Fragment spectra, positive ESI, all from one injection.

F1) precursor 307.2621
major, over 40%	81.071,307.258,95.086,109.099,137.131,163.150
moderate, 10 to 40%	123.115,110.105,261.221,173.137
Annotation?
By mass alone: 95.086 C7H11+. No formula scored well. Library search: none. RT 5.4 min.

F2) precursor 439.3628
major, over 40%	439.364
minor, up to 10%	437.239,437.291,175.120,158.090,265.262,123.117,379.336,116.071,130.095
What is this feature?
By mass alone: 116.071 C5H10NO2+. No formula scored well. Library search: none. RT 5.2 min.

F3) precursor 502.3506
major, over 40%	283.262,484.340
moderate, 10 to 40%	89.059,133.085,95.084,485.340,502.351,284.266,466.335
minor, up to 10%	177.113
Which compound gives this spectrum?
Ion formula C30H48NO5+; adduct and structure open. This scan alone may not settle the call. RT 5.2 min.
Assigned peaks: 502.351: C30H48NO5+ precursor; 484.340: C30H46NO4+; 283.262: C18H35O2+; 95.084: C7H11+

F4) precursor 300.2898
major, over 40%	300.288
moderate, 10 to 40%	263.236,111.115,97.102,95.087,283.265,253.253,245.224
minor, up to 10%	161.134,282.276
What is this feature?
Tentative composition C18H38NO2+. RT 5.2 min.

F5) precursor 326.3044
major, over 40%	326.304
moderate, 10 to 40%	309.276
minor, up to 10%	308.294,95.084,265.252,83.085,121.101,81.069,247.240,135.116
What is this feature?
Tentatively the lipid NAE 18:1 (C20H39NO2, [M+H]+). RT 5.4 min.
Assigned peaks: 326.304: C20H40NO2+ precursor; 309.276: C20H37O2+; 308.294: C20H38NO+; 265.252: C18H33O+; 247.240: C18H31+; 135.116: C10H15+; 121.101: C9H13+; 95.084: C7H11+; 83.085: C6H11+; 81.069: C6H9+

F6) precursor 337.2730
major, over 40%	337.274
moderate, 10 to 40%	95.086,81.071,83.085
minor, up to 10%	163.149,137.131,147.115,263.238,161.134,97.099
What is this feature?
Ion formula C21H37O3+; adduct and structure open. RT 5.3 min.

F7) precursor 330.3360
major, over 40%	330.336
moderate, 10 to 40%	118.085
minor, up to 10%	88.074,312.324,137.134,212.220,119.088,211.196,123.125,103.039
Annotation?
Tentative composition C20H44NO2+. RT 5.1 min.

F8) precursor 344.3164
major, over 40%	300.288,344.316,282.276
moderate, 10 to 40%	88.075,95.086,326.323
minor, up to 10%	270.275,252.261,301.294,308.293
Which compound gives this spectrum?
Tentative composition C20H42NO3+. RT 5.2 min.
Assigned peaks: 344.316: C20H42NO3+ precursor; 308.293: C20H38NO+; 300.288: C18H38NO2+; 95.086: C7H11+; 88.075: C4H10NO+

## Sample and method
Sample origin: Homo sapiens
Acquired on: maXis
Sample: material: feces (swab extract); extract: 90% ethanol; method: RP C18 LC-MS/MS positive, maXis qTOF
Data set: AMG 500 antibiotics 09222016
